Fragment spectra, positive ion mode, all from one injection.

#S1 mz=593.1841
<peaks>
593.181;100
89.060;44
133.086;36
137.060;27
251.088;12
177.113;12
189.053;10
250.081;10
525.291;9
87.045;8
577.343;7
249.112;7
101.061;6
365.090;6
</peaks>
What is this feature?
Fragments with one fitting formula: 89.060 C4H9O2+, 87.045 C4H7O2+. Commonly read as 89.060 (polyethylene glycol unit), though other structures fit. Elutes at 2.3 min.

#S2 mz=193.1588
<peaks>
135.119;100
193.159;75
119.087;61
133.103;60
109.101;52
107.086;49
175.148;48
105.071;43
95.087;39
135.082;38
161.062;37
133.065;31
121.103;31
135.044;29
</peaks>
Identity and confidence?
Composition C13H21O+; not identified further. This scan alone may not settle the call. Much of the strong signal is not assigned to this ion. Elutes at 2.8 min.

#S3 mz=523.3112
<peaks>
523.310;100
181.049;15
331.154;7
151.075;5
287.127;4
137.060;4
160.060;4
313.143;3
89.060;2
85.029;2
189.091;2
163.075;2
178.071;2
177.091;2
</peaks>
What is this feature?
Fragments with one fitting formula: 89.060 C4H9O2+, 85.029 C4H5O2+. Commonly read as 89.060 (polyethylene glycol unit), though other structures fit. Elutes at 2.8 min.

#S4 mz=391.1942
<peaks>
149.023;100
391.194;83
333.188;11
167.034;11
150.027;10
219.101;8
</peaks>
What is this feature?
Tentative formulas, best first: C22H31O4S+, score 0.09. Elutes at 2.4 min.

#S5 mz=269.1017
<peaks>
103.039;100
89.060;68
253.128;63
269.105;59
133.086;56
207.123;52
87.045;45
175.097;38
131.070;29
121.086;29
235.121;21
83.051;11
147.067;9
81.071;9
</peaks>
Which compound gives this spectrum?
Fragments with one fitting formula: 147.067 C7H7N4+, 131.070 C6H11O3+, 121.086 C5H13O3+, 103.039 C4H7O3+, 89.060 C4H9O2+, 87.045 C4H7O2+. Commonly read as 89.060 (polyethylene glycol unit), though other structures fit. Elutes at 0.7 min.

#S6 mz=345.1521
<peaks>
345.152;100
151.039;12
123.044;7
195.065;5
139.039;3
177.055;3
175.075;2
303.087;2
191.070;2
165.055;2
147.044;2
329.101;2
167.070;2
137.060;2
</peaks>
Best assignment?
Probably not a sample metabolite as such: calcium adduct ion, CaC14H29N2O3S+. Estimated probability 0.60. Elutes at 2.3 min.

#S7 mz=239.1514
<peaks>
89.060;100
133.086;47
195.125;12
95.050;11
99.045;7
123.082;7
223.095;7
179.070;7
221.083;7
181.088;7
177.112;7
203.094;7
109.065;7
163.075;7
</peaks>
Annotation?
Fragments with one fitting formula: 89.060 C4H9O2+. Commonly read as 89.060 (polyethylene glycol unit), though other structures fit. Elutes at 1.2 min.

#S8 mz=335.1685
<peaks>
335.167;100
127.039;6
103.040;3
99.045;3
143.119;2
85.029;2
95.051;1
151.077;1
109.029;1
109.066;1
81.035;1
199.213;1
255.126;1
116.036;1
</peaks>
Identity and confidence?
Tentative composition C13H28NaO8+. Another ion of the same compound would help confirm this. Elutes at 1.3 min.

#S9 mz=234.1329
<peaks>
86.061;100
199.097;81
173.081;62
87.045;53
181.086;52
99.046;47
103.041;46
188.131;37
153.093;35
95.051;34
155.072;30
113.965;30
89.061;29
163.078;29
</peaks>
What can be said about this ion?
Composition C10H20NO5+; not identified further. This scan alone may not settle the call. Elutes at 0.8 min.

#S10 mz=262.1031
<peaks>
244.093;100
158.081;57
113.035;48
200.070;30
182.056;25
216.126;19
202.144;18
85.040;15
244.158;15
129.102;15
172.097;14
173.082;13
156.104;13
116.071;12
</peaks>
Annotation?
Ion C9H16N3O6+, likely [M+H]+ of C9H15N3O6; structure open. Estimated probability 0.75. Elutes at 0.5 min.
Peak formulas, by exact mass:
244.093 C9H14N3O5+
182.056 C7H8N3O3+
173.082 C8H13O4+
172.097 C8H14NO3+
158.081 C7H12NO3+
129.102 C6H13N2O+
116.071 C5H10NO2+
113.035 C4H5N2O2+
85.040 C3H5N2O+

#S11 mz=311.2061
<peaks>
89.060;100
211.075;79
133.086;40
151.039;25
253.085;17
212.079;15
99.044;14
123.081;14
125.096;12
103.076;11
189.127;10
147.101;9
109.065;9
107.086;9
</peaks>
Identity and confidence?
Tentative composition C14H31O7+. Estimated probability 0.66. Elutes at 2.2 min.
Peak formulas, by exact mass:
147.101 C7H15O3+
125.096 C8H13O+
109.065 C7H9O+
107.086 C8H11+
103.076 C5H11O2+
99.044 C5H7O2+
89.060 C4H9O2+

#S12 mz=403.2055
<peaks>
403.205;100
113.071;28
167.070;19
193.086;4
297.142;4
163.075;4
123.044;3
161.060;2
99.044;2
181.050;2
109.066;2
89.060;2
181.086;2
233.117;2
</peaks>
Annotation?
Fragments with one fitting formula: 123.044 C7H7O2+, 113.071 C5H9N2O+, 99.044 C5H7O2+, 89.060 C4H9O2+. Elutes at 2.5 min.

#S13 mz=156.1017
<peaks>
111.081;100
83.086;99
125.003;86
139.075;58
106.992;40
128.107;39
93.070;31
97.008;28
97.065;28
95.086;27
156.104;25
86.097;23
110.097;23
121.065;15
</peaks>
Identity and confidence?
Ion C8H14NO2+, likely [M+H]+ of C8H13NO2; structure open. Estimated probability 0.77. Elutes at 1.6 min.
Peak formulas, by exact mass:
156.104 C8H14NO2+ precursor
139.075 C8H11O2+
128.107 C7H14NO+
121.065 C8H9O+
111.081 C7H11O+
110.097 C7H12N+
97.065 C6H9O+
95.086 C7H11+
93.070 C7H9+
86.097 C5H12N+
83.086 C6H11+

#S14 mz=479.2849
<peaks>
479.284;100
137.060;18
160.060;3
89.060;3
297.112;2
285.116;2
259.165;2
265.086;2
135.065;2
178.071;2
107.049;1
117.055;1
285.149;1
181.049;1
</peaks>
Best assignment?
Fragments with one fitting formula: 117.055 C5H9O3+, 107.049 C7H7O+, 89.060 C4H9O2+. Commonly read as 89.060 (polyethylene glycol unit), though other structures fit. Elutes at 2.8 min.

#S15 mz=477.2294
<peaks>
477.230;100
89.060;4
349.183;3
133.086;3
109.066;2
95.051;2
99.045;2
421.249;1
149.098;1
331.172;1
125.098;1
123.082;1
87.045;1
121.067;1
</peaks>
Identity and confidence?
Losses from the precursor: C6H10O4 to 331.172. Fragments with one fitting formula: 99.045 C5H7O2+, 89.060 C4H9O2+. Commonly read as 89.060 (polyethylene glycol unit), though other structures fit. Elutes at 2.7 min.

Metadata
Source given for the study: environmental samples
Mass spectrometer: Q Exactive
Preparation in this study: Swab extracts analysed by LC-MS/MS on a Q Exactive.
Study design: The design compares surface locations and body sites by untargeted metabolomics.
Sample metadata: material: car surface swab; area: top
Data set: MS Human habitat Group 3
